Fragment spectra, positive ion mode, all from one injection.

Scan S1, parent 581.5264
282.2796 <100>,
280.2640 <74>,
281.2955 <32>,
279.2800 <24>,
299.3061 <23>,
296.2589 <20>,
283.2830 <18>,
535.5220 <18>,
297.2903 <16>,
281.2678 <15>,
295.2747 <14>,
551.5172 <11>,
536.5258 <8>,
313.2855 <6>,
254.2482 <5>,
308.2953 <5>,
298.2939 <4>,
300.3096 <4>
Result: Best ion formula, uncertain: C35H69N2O4+. A better scan would help confirm this. Retention 392 s.
Peak assignments: 254.2482 C16H32NO+; 279.2800 C18H35N2+; 280.2640 C18H34NO+; 281.2955 C18H37N2+; 282.2796 C18H36NO+; 295.2747 C18H35N2O+; 296.2589 C18H34NO2+; 297.2903 C18H37N2O+; 299.3061 C18H39N2O+; 308.2953 C20H38NO+; 313.2855 C18H37N2O2+; 535.5220 C34H67N2O2+ (CH2O2 lost); 551.5172 C34H67N2O3+ (CH2O lost)

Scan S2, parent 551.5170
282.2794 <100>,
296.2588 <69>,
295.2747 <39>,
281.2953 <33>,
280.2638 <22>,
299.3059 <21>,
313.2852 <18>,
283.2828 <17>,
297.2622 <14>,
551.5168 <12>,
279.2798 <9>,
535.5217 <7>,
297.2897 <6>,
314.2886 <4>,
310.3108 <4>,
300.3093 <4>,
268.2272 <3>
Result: Best ion formula, uncertain: C34H67N2O3+. A better scan would help confirm this. Retention 390 s.
Peak assignments: 279.2798 C18H35N2+; 280.2638 C18H34NO+; 281.2953 C18H37N2+; 282.2794 C18H36NO+; 295.2747 C18H35N2O+; 296.2588 C18H34NO2+; 297.2897 C18H37N2O+; 299.3059 C18H39N2O+; 313.2852 C18H37N2O2+; 551.5168 C34H67N2O3+ precursor

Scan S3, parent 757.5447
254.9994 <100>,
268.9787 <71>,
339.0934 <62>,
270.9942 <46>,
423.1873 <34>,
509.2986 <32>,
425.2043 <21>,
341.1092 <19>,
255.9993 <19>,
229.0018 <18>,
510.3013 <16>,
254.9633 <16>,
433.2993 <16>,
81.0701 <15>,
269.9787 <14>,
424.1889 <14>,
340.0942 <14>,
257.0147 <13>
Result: Small ions: 81.0701 C6H9+. No confident formula. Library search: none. Retention 391 s.

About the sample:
Acquired on: Q-Exactive
Run type: blank
Study: assorted dataset
Tags: hypoxia atherosclerosis sleep apnea
